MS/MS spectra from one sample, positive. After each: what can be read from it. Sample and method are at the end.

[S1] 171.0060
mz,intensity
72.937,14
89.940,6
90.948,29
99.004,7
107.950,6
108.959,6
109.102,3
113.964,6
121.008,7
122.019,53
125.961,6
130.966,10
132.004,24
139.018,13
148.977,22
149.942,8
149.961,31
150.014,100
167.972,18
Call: Likely inorganic or metal-containing ion. Retention time: 2.2 min.

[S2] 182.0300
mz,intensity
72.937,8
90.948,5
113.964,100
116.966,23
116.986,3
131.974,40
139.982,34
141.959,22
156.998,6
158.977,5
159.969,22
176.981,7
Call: Likely inorganic or metal-containing ion. Retention time: 2.5 min.

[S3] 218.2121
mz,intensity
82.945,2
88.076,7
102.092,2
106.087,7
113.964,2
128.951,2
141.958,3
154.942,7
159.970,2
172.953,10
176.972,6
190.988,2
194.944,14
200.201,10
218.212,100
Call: Composition C12H28NO2+; not identified further. Retention time: 2.6 min.

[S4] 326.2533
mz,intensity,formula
51.074,3,
57.034,4,
59.050,100,C3H7O+
59.076,3,
117.091,31,C6H13O2+
175.133,7,C9H19O3+ (loss of C6H17NO3)
251.967,5,
261.125,4,
273.854,4,
274.285,4,
309.225,16,
Call: Likely PPG (5), CC(O)COC(C)COC(C)COC(C)COC(C)CO (C15H32O6, [M+NH4]+). Likely class: Organooxygen compounds. Retention time: 2.8 min.
Structure candidates for C15H32O6 [M+NH4]+, most likely first: PPG (5), CC(O)COC(C)COC(C)COC(C)COC(C)CO (0.70); OCCCOCCCOCCCOCCCOCCCO (0.09); CC(O)COCC(C)OC(C)COCC(C)OC(C)CO (0.03); other (0.18)

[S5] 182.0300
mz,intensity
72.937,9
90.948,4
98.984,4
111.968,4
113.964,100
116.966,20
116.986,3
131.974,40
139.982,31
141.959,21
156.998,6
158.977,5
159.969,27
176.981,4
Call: Likely inorganic or metal-containing ion. Retention time: 3.1 min.

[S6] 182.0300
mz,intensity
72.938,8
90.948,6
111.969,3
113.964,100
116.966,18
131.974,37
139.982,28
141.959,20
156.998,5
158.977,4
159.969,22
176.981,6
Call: Likely inorganic or metal-containing ion. Retention time: 3.8 min.

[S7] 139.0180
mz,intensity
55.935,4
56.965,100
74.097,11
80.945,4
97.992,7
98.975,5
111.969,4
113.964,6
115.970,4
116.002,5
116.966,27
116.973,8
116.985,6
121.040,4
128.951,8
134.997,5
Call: Likely inorganic or metal-containing ion. Retention time: 3.8 min.

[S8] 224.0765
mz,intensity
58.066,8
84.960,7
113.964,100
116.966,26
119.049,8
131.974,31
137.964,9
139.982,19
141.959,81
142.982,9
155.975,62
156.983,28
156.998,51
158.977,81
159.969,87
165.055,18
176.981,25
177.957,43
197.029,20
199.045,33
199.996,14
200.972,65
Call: No annotation. Retention time: 4.3 min.

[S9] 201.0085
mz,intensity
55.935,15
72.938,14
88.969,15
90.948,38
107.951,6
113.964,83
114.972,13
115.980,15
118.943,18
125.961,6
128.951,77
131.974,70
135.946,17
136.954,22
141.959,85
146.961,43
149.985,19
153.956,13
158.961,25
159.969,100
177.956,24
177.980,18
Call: Likely inorganic or metal-containing ion. Retention time: 4.3 min.

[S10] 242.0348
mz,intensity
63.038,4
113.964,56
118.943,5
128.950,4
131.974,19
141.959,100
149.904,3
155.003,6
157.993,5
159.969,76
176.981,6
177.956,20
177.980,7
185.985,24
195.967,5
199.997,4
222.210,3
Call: Likely inorganic or metal-containing ion. Retention time: 4.5 min.

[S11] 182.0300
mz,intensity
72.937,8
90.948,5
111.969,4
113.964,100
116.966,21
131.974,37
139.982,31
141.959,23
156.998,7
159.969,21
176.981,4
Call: Likely inorganic or metal-containing ion. Retention time: 4.7 min.

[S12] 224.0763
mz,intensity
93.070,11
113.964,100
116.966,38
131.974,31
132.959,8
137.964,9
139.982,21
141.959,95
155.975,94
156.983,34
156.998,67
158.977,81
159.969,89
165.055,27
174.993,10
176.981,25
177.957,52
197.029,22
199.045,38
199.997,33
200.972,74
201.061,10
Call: Unassigned. Retention time: 4.8 min.

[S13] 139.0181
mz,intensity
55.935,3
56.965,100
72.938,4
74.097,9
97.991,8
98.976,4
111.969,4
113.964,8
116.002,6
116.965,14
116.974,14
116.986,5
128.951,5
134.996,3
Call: Likely inorganic or metal-containing ion. Retention time: 4.9 min.

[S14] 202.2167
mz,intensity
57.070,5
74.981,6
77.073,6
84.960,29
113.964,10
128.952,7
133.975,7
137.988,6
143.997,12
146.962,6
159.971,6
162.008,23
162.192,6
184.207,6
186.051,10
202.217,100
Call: Tentative composition C12H28NO+. Retention time: 5.0 min.

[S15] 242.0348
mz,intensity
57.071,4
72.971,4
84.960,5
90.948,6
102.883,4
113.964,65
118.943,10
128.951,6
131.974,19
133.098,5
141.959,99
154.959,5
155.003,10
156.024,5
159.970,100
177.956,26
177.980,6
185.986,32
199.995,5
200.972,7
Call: Likely inorganic or metal-containing ion. Retention time: 5.0 min.

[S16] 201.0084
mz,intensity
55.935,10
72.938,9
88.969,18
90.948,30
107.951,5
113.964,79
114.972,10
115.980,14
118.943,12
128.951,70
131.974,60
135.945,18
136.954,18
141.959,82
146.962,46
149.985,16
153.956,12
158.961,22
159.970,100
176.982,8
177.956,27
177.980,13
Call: Likely inorganic or metal-containing ion. Retention time: 5.1 min.

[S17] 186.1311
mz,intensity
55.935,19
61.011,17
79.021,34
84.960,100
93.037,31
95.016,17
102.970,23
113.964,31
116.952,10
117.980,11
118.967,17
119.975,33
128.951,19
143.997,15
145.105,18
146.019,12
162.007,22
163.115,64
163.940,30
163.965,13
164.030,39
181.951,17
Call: Tentative composition C10H20NS+. Much of the strong signal is not assigned to this ion. Retention time: 5.2 min.

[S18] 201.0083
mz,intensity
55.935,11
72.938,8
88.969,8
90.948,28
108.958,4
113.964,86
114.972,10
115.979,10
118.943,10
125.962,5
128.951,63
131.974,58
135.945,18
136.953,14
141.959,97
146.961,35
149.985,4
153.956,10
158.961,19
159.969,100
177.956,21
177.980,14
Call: Likely inorganic or metal-containing ion. Retention time: 5.4 min.

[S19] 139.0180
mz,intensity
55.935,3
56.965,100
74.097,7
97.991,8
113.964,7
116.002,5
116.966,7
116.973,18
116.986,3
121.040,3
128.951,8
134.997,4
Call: Likely inorganic or metal-containing ion. Retention time: 5.6 min.

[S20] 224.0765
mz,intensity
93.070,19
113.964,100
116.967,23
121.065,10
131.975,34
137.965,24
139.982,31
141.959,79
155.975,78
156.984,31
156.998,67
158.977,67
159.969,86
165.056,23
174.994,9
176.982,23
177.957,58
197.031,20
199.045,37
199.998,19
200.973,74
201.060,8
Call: Not annotated. Retention time: 6.0 min.

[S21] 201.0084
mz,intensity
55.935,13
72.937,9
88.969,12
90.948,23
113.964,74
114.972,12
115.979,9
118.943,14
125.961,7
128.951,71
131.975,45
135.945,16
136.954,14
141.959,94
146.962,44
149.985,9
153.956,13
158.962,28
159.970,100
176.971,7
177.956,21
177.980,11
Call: Likely inorganic or metal-containing ion. Retention time: 6.1 min.

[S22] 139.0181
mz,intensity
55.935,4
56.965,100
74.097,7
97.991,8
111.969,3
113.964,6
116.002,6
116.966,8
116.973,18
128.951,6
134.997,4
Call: Likely inorganic or metal-containing ion. Retention time: 6.2 min.

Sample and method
MS platform: Q-Exactive plus
Study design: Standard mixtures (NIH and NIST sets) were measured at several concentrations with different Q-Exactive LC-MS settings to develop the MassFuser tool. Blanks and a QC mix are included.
Sample metadata: run type: blank; method: MS1 resolution 35K, TOP4
Title: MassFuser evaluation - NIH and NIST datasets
